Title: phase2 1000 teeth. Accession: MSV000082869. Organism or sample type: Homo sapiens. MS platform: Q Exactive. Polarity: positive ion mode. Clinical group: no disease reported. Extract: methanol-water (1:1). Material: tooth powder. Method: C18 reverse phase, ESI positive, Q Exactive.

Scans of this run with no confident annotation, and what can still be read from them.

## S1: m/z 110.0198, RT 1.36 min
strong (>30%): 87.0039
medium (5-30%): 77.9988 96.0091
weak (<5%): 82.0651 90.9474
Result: Probably not a sample metabolite as such: magnesium adduct ion, MgC2H4N3O+.

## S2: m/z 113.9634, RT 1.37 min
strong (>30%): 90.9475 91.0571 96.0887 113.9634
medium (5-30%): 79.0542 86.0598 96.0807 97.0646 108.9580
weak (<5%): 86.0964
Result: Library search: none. No formula scored well.

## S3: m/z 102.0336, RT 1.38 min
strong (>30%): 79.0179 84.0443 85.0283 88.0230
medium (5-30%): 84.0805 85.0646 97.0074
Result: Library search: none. No formula scored well.
